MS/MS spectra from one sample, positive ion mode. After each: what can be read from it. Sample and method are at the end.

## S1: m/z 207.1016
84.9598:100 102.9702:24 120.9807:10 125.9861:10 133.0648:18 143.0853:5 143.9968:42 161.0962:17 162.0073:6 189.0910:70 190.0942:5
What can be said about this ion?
Tentative composition C12H15O3+. Much of the strong signal is not assigned to this ion. Observed at 4.2 min.

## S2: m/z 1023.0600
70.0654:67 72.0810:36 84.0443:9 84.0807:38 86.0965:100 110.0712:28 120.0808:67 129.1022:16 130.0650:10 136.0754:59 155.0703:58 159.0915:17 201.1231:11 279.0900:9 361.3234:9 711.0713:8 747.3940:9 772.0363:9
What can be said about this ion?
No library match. No formula scored well. Fragments with one fitting formula: 159.0915 C10H11N2+, 155.0703 C8H11O3+, 136.0754 C8H10NO+, 130.0650 C9H8N+, 129.1022 C6H13N2O+, 120.0808 C8H10N+, 110.0712 C5H8N3+, 86.0965 C5H12N+, 84.0807 C5H10N+, 84.0443 C4H6NO+, 72.0810 C4H10N+, 70.0654 C4H8N+. Commonly read as 159.0915 (tryptophan immonium), 136.0754 (tyrosine immonium), 120.0808 (phenylalanine immonium), though other structures fit. Observed at 5.3 min.

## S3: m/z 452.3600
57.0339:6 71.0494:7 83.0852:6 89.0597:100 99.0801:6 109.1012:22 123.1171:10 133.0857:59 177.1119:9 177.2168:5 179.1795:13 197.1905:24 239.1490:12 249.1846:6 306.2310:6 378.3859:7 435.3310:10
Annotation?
Ion C23H50NO7+, likely [M+NH4]+ of C23H46O7; structure open. Observed at 5.6 min.
Peak assignments: 435.3310 C23H47O7+ (NH3 lost); 239.1490 C10H23O6+; 197.1905 C13H25O+; 179.1795 C13H23+; 177.1119 C8H17O4+; 133.0857 C6H13O3+; 123.1171 C9H15+; 109.1012 C8H13+; 99.0801 C6H11O+; 89.0597 C4H9O2+; 83.0852 C6H11+; 71.0494 C4H7O+; 57.0339 C3H5O+

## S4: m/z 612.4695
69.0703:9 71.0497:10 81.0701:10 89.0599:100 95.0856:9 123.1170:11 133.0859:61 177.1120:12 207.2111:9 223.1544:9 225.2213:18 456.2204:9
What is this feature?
Ion C31H66NO10+, likely [M+NH4]+ of C31H62O10; structure open. Observed at 6.2 min.
Peak assignments: 225.2213 C15H29O+; 223.1544 C10H23O5+; 207.2111 C15H27+; 177.1120 C8H17O4+; 133.0859 C6H13O3+; 123.1170 C9H15+; 95.0856 C7H11+; 89.0599 C4H9O2+; 81.0701 C6H9+; 71.0497 C4H7O+; 69.0703 C5H9+

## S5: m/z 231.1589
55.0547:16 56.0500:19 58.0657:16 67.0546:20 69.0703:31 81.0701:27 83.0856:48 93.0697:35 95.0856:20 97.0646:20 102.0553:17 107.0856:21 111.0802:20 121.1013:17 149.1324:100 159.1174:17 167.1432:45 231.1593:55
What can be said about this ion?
Likely Dodecanedioic acid, O=C(O)CCCCCCCCCCC(=O)O or a close isomer (C12H22O4, [M+H]+). Likely class: Fatty Acyls. Observed at 4.5 min.
Chance of each structure for C12H22O4 [M+H]+: Dodecanedioic acid, O=C(O)CCCCCCCCCCC(=O)O, p=79%; none of these, p=21%
Peak assignments: 231.1593 C12H23O4+ (precursor); 167.1432 C11H19O+ (CH2O2 + H2O lost); 159.1174 C12H15+ (H8O4 lost); 149.1324 C11H17+ (CH6O4 lost); 121.1013 C9H13+ (C3H10O4 lost); 111.0802 C7H11O+ (C5H12O3 lost); 107.0856 C8H11+ (C4H12O4 lost); 97.0646 C6H9O+ (C6H14O3 lost); 95.0856 C7H11+ (C5H12O4 lost); 93.0697 C7H9+ (C5H14O4 lost); 83.0856 C6H11+ (C6H12O4 lost); 81.0701 C6H9+ (C6H14O4 lost); 69.0703 C5H9+ (C7H14O4 lost); 67.0546 C5H7+ (C7H16O4 lost); 55.0547 C4H7+ (C8H16O4 lost)

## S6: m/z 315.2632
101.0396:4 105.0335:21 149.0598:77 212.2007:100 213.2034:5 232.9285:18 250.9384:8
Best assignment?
Tentative composition C17H35N2O3+. This ion alone may not settle the call. Observed at 4.2 min.
Peak assignments: 212.2007 C13H26NO+ (C4H9NO2 lost); 149.0598 C9H9O2+ (C8H26N2O lost); 105.0335 C7H5O+

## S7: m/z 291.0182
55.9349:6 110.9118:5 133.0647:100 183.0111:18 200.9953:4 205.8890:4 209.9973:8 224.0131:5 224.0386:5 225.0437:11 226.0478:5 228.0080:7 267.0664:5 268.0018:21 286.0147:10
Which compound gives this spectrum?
Probably not a sample metabolite as such: iron adduct ion, FeC13H12N2ONa+. Observed at 4.1 min.

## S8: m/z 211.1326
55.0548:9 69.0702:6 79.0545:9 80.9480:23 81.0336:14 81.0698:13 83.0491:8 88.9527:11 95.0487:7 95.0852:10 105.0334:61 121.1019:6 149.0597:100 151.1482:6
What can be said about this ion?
Ion C12H19O3+, likely [M+H]+ of C12H18O3; structure open. Observed at 4.6 min.
Peak assignments: 149.0597 C9H9O2+ (C3H10O lost); 121.1019 C9H13+ (C3H6O3 lost); 105.0334 C7H5O+ (C5H14O2 lost); 95.0852 C7H11+ (C5H8O3 lost); 95.0487 C6H7O+ (C6H12O2 lost); 83.0491 C5H7O+ (C7H12O2 lost); 81.0698 C6H9+ (C6H10O3 lost); 81.0336 C5H5O+ (C7H14O2 lost); 79.0545 C6H7+ (C6H12O3 lost); 69.0702 C5H9+ (C7H10O3 lost); 55.0548 C4H7+ (C8H12O3 lost)

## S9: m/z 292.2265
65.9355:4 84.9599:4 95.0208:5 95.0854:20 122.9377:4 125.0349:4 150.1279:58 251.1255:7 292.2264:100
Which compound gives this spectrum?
The ion is C18H30NO2+. A better scan would help confirm this. Observed at 4.5 min.
Peak assignments: 292.2264 C18H30NO2+ (precursor); 150.1279 C10H16N+ (C8H14O2 lost); 95.0854 C7H11+ (C11H19NO2 lost)

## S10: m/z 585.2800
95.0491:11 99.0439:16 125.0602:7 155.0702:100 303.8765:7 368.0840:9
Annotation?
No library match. Candidate ion formulas, none certain: C31H41N2O9+, score 0.41. Fragments with one fitting formula: 155.0702 C8H11O3+, 125.0602 C7H9O2+, 99.0439 C5H7O2+, 95.0491 C6H7O+. Observed at 6.0 min.

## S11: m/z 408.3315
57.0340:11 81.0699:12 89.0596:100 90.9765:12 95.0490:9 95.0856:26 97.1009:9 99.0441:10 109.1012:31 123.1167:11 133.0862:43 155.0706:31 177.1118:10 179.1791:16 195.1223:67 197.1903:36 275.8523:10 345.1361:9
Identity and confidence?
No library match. Candidate ion formulas, none certain: C21H46NO6+, score 0.88. Top candidate: [M+NH4]+ of C21H42O6. Under C21H46NO6+: fragment formulas: 197.1903 C13H25O+, 195.1223 C8H19O5+, 179.1791 C13H23+, 155.0706 C8H11O3+, 123.1167 C9H15+, 109.1012 C8H13+, 99.0441 C5H7O2+, 97.1009 C7H13+, 95.0856 C7H11+, 95.0490 C6H7O+, 81.0699 C6H9+, 57.0340 C3H5O+. Observed at 5.5 min.

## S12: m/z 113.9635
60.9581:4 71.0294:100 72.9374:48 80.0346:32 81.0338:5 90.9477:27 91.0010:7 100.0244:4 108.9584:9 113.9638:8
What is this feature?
Probably not a sample metabolite as such: iron adduct ion, FeC2H4NO+. A better scan would help confirm this. Observed at 4.9 min.

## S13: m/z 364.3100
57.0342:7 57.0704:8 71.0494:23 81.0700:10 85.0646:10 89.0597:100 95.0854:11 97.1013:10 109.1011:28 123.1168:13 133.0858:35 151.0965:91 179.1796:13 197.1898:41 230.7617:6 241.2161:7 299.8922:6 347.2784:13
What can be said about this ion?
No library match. No formula scored well. Fragments with one fitting formula: 151.0965 C6H15O4+, 133.0858 C6H13O3+, 123.1168 C9H15+, 109.1011 C8H13+, 97.1013 C7H13+, 95.0854 C7H11+, 89.0597 C4H9O2+, 85.0646 C5H9O+, 81.0700 C6H9+, 71.0494 C4H7O+, 57.0704 C4H9+. Commonly read as 133.0858 (polyethylene glycol unit), 89.0597 (polyethylene glycol unit), though other structures fit. Observed at 5.5 min.

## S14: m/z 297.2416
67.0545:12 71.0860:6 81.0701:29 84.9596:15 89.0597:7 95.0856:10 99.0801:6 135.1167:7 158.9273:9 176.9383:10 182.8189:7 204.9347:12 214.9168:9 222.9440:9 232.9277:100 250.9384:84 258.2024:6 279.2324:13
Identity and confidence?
The ion is C18H33O3+. Much of the strong signal is not assigned to this ion. Observed at 5.0 min.

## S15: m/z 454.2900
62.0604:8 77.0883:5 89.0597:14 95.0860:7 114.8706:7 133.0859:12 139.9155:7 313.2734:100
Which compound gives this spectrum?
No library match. Candidate ion formulas, none certain: C23H40N3O6+, score 0.16. Fragments with one fitting formula: 133.0859 C6H13O3+, 95.0860 C7H11+, 89.0597 C4H9O2+, 62.0604 C2H8NO+. Observed at 6.2 min.

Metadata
Source: Homo sapiens
Mass spectrometer: Q Exactive
Preparation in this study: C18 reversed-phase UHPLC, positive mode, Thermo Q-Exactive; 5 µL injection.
Sample: method: C18 reversed-phase, positive mode, Q Exactive; time: 10:00
Data set: SEED - - part 1 Jan 2018
